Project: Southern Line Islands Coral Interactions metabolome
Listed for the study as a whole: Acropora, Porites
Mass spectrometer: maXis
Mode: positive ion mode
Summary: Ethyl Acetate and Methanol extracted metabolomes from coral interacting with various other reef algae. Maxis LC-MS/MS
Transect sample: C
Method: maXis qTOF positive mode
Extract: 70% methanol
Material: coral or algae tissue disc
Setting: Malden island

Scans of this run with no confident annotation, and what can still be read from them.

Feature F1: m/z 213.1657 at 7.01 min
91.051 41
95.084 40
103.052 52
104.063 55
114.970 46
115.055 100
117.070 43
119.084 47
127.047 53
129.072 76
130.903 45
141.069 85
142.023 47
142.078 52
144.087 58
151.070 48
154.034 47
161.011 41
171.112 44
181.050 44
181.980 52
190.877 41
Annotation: Best ion formula, uncertain: C16H21+. Some main peaks are unassigned, so the spectrum may be mixed.

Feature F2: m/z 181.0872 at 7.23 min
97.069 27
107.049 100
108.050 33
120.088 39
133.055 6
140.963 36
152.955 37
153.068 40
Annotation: Best ion formula, uncertain: C10H13O3+. Some main peaks are unassigned, so the spectrum may be mixed.

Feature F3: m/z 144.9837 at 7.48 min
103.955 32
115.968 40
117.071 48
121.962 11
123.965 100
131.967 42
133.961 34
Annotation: Best ion formula, uncertain: C5H2N2NaS+. This spectrum alone may not be enough to confirm it. Some main peaks are unassigned, so the spectrum may be mixed.

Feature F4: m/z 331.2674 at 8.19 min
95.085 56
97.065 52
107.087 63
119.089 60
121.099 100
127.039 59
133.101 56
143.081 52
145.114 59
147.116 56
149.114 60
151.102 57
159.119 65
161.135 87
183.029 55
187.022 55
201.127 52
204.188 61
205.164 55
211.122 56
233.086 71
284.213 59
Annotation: Best ion formula, uncertain: C22H35O2+. A better scan would help confirm this. Some main peaks are unassigned, so the spectrum may be mixed.

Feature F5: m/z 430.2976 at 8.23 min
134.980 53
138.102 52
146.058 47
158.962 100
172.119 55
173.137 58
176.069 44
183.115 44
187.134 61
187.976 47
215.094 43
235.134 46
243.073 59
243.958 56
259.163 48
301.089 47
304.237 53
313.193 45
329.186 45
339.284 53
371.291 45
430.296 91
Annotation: Best ion formula, uncertain: C24H41NNaO4+. Another ion of the same compound would help confirm this.

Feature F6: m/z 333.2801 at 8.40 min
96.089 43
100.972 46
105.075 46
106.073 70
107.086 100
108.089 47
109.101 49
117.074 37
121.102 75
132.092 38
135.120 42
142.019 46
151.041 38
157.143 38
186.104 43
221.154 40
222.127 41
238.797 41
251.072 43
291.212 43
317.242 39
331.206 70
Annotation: Best ion formula, uncertain: C22H37O2+. Some main peaks are unassigned, so the spectrum may be mixed.

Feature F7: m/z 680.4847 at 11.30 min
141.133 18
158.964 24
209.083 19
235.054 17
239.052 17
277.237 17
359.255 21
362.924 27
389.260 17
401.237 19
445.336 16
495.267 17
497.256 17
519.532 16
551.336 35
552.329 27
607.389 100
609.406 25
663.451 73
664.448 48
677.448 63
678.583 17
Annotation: Best ion formula, uncertain: C42H67NO4P+. This spectrum alone may not be enough to confirm it.
Annotated peaks: 664.448 = C41H63NO4P+ (loss of CH4); 663.451 = C42H64O4P+ (loss of NH3); 609.406 = C38H58O4P+ (loss of C4H9N); 607.389 = C38H56O4P+ (loss of C4H11N); 552.329 = C33H47NO4P+; 495.267 = C30H40O4P+
